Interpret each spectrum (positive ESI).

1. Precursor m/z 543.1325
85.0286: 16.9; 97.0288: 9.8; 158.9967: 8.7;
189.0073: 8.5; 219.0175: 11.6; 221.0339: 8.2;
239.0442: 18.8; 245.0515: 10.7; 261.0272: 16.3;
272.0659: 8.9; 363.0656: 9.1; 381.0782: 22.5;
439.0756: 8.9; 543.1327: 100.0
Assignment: Composition C21H28NaO15+; not identified further. A better scan would help confirm this. tR 17 s.

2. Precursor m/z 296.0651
73.0287: 28.0 C3H5O2+; 85.0285: 49.6 C4H5O2+; 97.0284: 29.4 C5H5O2+;
98.9753: 43.2; 104.1070: 100.0 C5H14NO+; 146.9964: 29.0;
149.0119: 25.9; 158.9965: 33.1; 189.0071: 63.3 C5H11KO3P+;
206.0447: 24.0; 207.0174: 31.2 C5H13KO4P+; 221.0334: 29.5 C6H15KO4P+;
236.9926: 32.3 C5H11KO6P+; 296.0649: 30.1 precursor
Assignment: Tentatively Glycero-3-phosphocholine, C[N+](C)(C)CCOP(=O)([O-])OCC(O)CO (C8H20NO6P, [M+K]+). A better scan would help confirm this. (p = 0.51). tR 17 s.
Possible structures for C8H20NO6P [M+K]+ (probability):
  Glycero-3-phosphocholine, C[N+](C)(C)CCOP(=O)([O-])OCC(O)CO, p=51%
  something else, p=49%

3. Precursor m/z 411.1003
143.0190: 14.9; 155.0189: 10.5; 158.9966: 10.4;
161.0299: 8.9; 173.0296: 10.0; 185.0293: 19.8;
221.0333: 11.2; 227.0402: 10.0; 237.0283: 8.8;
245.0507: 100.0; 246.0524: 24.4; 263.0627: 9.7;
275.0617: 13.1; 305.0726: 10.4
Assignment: Formula candidates: C13H23N4O7S2+ (100% of fragment height). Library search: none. tR 17 s.

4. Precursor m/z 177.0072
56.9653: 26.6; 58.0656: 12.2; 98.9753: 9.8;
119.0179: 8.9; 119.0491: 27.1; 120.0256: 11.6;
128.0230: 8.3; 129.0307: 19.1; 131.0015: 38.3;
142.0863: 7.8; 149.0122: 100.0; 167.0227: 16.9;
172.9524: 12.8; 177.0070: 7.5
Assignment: Probably not a sample metabolite as such: calcium adduct ion, CaC4H9O5+. (p = 0.87). tR 18 s.

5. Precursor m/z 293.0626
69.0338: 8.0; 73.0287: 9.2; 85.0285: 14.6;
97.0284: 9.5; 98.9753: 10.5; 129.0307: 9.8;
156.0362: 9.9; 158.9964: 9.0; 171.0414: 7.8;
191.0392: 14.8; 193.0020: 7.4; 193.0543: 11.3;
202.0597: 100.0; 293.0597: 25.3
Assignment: Small ions: 85.0285 C4H5O2+, 73.0287 C3H5O2+, 69.0338 C4H5O+. No confident formula. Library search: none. tR 18 s.

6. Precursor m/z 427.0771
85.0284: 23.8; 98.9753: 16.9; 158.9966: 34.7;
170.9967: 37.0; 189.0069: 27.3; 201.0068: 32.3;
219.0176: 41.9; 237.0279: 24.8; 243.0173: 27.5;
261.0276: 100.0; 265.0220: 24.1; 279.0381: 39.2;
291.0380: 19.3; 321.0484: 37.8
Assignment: Small ions: 85.0284 C4H5O2+. Formula candidates: C12H21N4O9P2+ (96% of fragment height). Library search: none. tR 19 s.

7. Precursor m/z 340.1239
69.0339: 9.4 C4H5O+; 71.0130: 39.5 C3H3O2+; 83.0492: 33.4 C5H7O+;
85.0285: 62.5 C4H5O2+; 97.0284: 9.5 C5H5O2+; 111.0441: 25.4 C6H7O2+;
117.0182: 21.1 C4H5O4+; 127.0390: 10.1 C6H7O3+; 143.0702: 12.8 C7H11O3+;
157.0496: 64.5 C7H9O4+; 171.0651: 100.0 C8H11O4+; 172.0688: 9.3;
175.0601: 25.3 C7H11O5+; 189.0756: 18.9 C8H13O5+
Assignment: Likely formula C12H18O10 ([M+NH4]+, ion C12H22NO10+). (p = 0.76). tR 21 s.
Possible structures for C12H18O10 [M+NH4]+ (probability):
  Lepidimoic acid, CC1OC(O)C(OC2OC(C(=O)O)=CC(O)C2O)C(O)C1O, p=17%
  CC(O)C(O)C(O)C(C=O)OC1OC(C(=O)O)=CC(O)C1O, p=3%
  something else, p=80%

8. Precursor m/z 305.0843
69.0338: 9.0 C4H5O+; 83.0492: 5.1 C5H7O+; 85.0285: 13.8 C4H5O2+;
97.0282: 6.1 C5H5O2+; 115.0365: 11.3 C3H8NaO3+; 118.0862: 8.1;
125.0233: 4.9 C6H5O3+; 127.0388: 5.7 C6H7O3+; 143.0339: 8.8 C6H7O4+;
157.0493: 5.6 C7H9O4+; 241.0697: 5.6 C9H14NaO6+; 286.1281: 6.3;
288.1442: 6.4; 305.0839: 100.0 precursor
Assignment: Tentative composition C10H18NaO9+. (p = 0.77). tR 21 s.

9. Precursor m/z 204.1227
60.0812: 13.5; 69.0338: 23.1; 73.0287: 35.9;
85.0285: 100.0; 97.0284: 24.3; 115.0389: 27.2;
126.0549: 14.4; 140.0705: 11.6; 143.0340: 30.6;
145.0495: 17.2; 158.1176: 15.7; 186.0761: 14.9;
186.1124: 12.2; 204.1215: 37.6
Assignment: Neutral losses: H2O to 186.1124, CH2O2 to 158.1176, C3H9N to 145.0495. Small ions: 115.0389 C5H7O3+, 85.0285 C4H5O2+, 73.0287 C3H5O2+, 69.0338 C4H5O+, 60.0812 C3H10N+. Possible markers: 85.0285 (the acylcarnitine marker). No confident formula. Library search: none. tR 22 s.

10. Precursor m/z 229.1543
60.0812: 3.3 C3H10N+; 70.0654: 6.8 C4H8N+; 72.0809: 2.5 C4H10N+;
86.0602: 2.7 C4H8NO+; 116.0705: 2.5 C5H10NO2+; 124.0756: 2.3 C7H10NO+;
142.0862: 13.1 C7H12NO2+; 170.0809: 2.7 C8H12NO3+; 170.1174: 2.7 C9H16NO2+;
197.0918: 3.1; 210.0759: 2.6; 211.1073: 3.0;
212.0919: 6.0; 229.1546: 100.0 precursor
Assignment: Likely formula C11H20N2O3 ([M+H]+, ion C11H21N2O3+). (p = 0.76). tR 23 s.

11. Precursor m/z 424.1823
85.0285: 9.6 C4H5O2+; 113.0234: 7.4 C5H5O3+; 137.0598: 7.9 C8H9O2+;
149.0599: 13.6 C9H9O2+; 167.0339: 39.8 C8H7O4+; 167.0703: 100.0 C9H11O3+;
168.0737: 8.9; 177.0546: 81.9 C10H9O3+; 178.0582: 10.4;
197.0808: 7.9 C10H13O4+; 209.0808: 64.8 C11H13O4+; 210.0846: 8.1;
227.0914: 93.7 C11H15O5+; 228.0956: 10.6
Assignment: Tentatively COc1cc(C(O)C(CO)OC2OC(CO)C(O)C(O)C2O)cc(OC)c1O or a related isomer (C17H26O11, [M+NH4]+). (p = 0.51). tR 23 s.
Possible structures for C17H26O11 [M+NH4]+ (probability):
  COc1cc(C(O)C(O)CO)cc(OC)c1OC1OC(CO)C(O)C(O)C1O, p=15%
  COc1cc(C(O)C(CO)OC2OC(CO)C(O)C(O)C2O)cc(OC)c1O, p=13%
  COc1cc(C(OC2OC(CO)C(O)C(O)C2O)C(O)CO)cc(OC)c1O, p=12%
  COc1cc(C(O)C(O)COC2OC(CO)C(O)C(O)C2O)cc(OC)c1O, p=3%
  something else, p=57%

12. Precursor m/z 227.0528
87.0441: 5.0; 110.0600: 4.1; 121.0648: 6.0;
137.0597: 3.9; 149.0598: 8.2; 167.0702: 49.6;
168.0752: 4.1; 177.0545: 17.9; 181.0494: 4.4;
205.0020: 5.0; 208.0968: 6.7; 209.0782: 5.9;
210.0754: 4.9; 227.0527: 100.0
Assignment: Composition C8H12NaO6+; not identified further. This ion alone may not settle the call. tR 24 s.

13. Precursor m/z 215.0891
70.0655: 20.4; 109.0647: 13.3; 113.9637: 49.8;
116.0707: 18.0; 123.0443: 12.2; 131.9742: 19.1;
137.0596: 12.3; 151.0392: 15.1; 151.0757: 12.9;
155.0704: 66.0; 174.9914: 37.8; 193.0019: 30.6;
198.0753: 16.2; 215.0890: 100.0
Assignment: Small ions: 70.0655 C4H8N+. Possible markers: 70.0655 (proline immonium). No confident formula. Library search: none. tR 24 s.

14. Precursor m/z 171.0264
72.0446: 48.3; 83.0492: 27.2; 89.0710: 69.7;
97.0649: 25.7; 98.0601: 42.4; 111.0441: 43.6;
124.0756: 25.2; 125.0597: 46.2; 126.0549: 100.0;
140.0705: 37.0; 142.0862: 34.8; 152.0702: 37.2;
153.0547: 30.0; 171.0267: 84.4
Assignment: No confident formula. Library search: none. tR 25 s.

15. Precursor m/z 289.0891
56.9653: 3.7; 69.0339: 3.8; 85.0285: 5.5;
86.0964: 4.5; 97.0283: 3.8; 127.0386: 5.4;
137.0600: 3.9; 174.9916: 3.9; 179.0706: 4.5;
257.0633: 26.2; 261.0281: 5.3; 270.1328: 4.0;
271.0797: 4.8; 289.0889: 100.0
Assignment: Neutral losses: H2O to 271.0797, CH4O to 257.0633. Small ions: 86.0964 C5H12N+, 85.0285 C4H5O2+, 69.0339 C4H5O+. Possible markers: 86.0964 (leucine or isoleucine immonium). No confident formula. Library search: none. tR 25 s.

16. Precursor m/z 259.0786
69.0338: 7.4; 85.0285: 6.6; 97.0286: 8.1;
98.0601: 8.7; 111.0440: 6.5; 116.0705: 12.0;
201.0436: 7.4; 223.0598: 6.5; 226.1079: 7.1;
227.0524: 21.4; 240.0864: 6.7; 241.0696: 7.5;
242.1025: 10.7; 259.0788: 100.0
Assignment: Neutral losses: CH4O to 227.0524. Small ions: 116.0705 C5H10NO2+, 98.0601 C5H8NO+, 97.0286 C5H5O2+, 85.0285 C4H5O2+, 69.0338 C4H5O+. No confident formula. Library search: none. tR 25 s.

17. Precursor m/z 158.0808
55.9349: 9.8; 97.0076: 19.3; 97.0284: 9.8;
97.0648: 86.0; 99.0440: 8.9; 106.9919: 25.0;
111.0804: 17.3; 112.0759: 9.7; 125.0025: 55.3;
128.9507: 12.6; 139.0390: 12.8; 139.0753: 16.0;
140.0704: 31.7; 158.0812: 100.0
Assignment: Composition C7H12NO3+; not identified further. tR 26 s.

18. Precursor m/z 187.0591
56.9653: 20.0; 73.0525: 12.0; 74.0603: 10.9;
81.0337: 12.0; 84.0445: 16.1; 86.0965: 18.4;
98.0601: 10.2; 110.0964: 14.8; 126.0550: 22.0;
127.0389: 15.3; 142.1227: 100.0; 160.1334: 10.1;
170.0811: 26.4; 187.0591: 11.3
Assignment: Neutral losses: C2H4O2 to 127.0389. Small ions: 126.0550 C6H8NO2+, 84.0445 C4H6NO+, 81.0337 C5H5O+. Possible markers: 84.0445 (glutamate or glutamine fragment). No confident formula. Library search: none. tR 26 s.

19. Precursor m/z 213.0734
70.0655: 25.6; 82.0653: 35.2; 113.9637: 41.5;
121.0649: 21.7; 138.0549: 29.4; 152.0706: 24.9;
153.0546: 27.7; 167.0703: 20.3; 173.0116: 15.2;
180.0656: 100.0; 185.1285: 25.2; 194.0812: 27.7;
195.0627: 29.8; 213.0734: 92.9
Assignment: Neutral losses: H2O to 195.0627. Small ions: 82.0653 C5H8N+, 70.0655 C4H8N+. Possible markers: 70.0655 (proline immonium). No confident formula. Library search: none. tR 26 s.

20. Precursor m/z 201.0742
71.0495: 31.2 C4H7O+; 85.0285: 40.7 C4H5O2+; 95.0492: 47.9 C6H7O+;
109.0648: 40.6 C7H9O+; 121.0647: 53.7; 123.0443: 45.1 C7H7O2+;
137.0598: 100.0; 141.0547: 63.1 C7H9O3+; 155.0703: 91.9;
165.0547: 34.3; 169.0475: 86.0 C6H10NaO4+; 183.0649: 36.2;
184.0968: 29.2; 201.0743: 76.7 precursor
Assignment: Tentative composition C7H14NaO5+. This spectrum alone may not be enough to confirm it. (p = 0.67). tR 26 s.

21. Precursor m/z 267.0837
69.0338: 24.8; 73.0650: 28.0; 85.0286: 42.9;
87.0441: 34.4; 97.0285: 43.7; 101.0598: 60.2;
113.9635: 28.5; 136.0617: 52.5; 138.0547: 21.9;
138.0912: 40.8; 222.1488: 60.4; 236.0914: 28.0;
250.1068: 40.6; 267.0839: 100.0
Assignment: Small ions: 101.0598 C5H9O2+, 97.0285 C5H5O2+, 87.0441 C4H7O2+, 85.0286 C4H5O2+, 73.0650 C4H9O+, 69.0338 C4H5O+. No confident formula. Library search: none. tR 26 s.

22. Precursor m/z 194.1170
56.9653: 7.7; 58.0656: 16.0 C3H8N+; 69.0338: 4.9 C4H5O+;
87.0441: 5.2 C4H7O2+; 93.0700: 4.9 C7H9+; 97.0649: 5.3 C6H9O+;
107.0492: 8.4 C7H7O+; 108.0808: 6.1 C7H10N+; 135.0440: 53.4 C8H7O2+;
148.0752: 5.4 C9H10NO+; 149.0599: 7.1 C9H9O2+; 176.0704: 5.7;
177.0535: 7.6; 194.1177: 100.0 precursor
Assignment: Likely formula C11H15NO2 ([M+H]+, ion C11H16NO2+). (p = 0.80). tR 26 s.

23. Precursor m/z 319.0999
85.0286: 5.0 C4H5O2+; 86.0966: 4.7; 109.0282: 15.3 C6H5O2+;
123.0438: 10.4 C7H7O2+; 137.0598: 8.4 C8H9O2+; 141.0545: 19.5 C7H9O3+;
161.0598: 10.0 C10H9O2+; 179.0700: 8.9 C10H11O3+; 189.0066: 13.9;
203.0700: 13.8; 221.0813: 20.8; 287.0732: 78.3 C10H16NaO8+;
288.0782: 12.4; 319.0997: 100.0 precursor
Assignment: Likely formula C11H20O9 ([M+Na]+, ion C11H20NaO9+). This ion alone may not settle the call. (p = 0.77). tR 27 s.

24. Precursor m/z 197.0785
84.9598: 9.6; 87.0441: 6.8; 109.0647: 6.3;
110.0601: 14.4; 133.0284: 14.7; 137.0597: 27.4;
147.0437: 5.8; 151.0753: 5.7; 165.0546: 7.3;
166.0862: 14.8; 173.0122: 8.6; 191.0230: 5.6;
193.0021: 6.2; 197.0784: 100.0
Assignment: Composition C8H14NaO4+; not identified further. This ion alone may not settle the call. tR 27 s.

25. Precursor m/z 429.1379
71.0497: 0.9 C4H7O+; 81.0338: 0.9 C5H5O+; 85.0284: 4.0 C4H5O2+;
97.0285: 1.7 C5H5O2+; 136.0622: 1.1; 140.0680: 10.6;
145.0495: 1.0 C6H9O4+; 197.0790: 3.5 C8H14NaO4+; 205.0455: 1.0;
233.1032: 1.1 C10H17O6+; 241.0686: 1.5 C9H14NaO6+; 255.0840: 1.8 C10H16NaO6+;
279.8707: 1.0; 429.1373: 100.0 precursor
Assignment: Tentative composition C17H26NaO11+. A better scan would help confirm this. (p = 0.51). tR 28 s.
Possible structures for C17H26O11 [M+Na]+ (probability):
  COc1cc(C(O)C(O)CO)cc(OC)c1OC1OC(CO)C(O)C(O)C1O, p=29%
  something else, p=71%

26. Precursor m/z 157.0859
55.0183: 8.2 C3H3O+; 87.0441: 5.6 C4H7O2+; 93.0699: 5.5 C7H9+;
97.0076: 9.9; 97.0284: 19.7 C5H5O2+; 97.0648: 100.0 C6H9O+;
98.0681: 7.4; 106.9919: 14.5; 111.0804: 17.2 C7H11O+;
113.0233: 5.2 C5H5O3+; 125.0025: 31.4; 139.0390: 15.5;
139.0753: 16.3 C8H11O2+; 157.0860: 9.2 precursor
Assignment: Likely formula C8H12O3 ([M+H]+, ion C8H13O3+). (p = 0.87). tR 28 s.
Possible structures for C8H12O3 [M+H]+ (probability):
  6-(2-oxopropyl)oxan-2-one, CC(=O)CC1CCCC(=O)O1, p=14%
  5-butanoyloxolan-2-one, CCCC(=O)C1CCC(=O)O1, p=8%
  3-(3-oxobutyl)oxolan-2-one, CC(=O)CCC1CCOC1=O, p=4%
  something else, p=74%

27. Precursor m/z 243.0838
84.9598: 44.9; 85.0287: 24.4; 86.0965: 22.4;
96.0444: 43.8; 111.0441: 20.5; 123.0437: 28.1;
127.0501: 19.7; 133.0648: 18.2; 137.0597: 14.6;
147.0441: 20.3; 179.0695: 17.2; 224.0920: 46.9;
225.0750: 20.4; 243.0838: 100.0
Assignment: Small ions: 127.0501 C5H7N2O2+, 85.0287 C4H5O2+. No confident formula. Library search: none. tR 29 s.

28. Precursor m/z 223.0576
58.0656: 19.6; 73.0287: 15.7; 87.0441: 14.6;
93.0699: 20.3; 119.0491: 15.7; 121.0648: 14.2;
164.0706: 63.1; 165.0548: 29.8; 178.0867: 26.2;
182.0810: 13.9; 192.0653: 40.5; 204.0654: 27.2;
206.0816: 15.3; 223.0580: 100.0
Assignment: Small ions: 93.0699 C7H9+, 87.0441 C4H7O2+, 73.0287 C3H5O2+, 58.0656 C3H8N+. No confident formula. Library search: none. tR 29 s.

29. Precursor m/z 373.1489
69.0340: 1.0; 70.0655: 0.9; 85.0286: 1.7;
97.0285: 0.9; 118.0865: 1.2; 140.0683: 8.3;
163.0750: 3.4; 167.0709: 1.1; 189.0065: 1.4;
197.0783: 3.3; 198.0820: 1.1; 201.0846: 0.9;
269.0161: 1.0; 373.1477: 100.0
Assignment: Small ions: 167.0709 C9H11O3+, 118.0865 C5H12NO2+, 97.0285 C5H5O2+, 85.0286 C4H5O2+, 70.0655 C4H8N+, 69.0340 C4H5O+. No confident formula. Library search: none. tR 30 s.

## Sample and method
Sample origin: Mus musculus
MS platform: Q Exactive
Preparation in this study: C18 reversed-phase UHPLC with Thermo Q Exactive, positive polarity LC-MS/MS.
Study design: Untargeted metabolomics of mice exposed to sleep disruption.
Sample metadata: strain: C57BL/6N; treatment: sleep disruption (group not specified); method: C18 reversed-phase UHPLC, positive mode, Q Exactive
Project: ONR MouseStudy
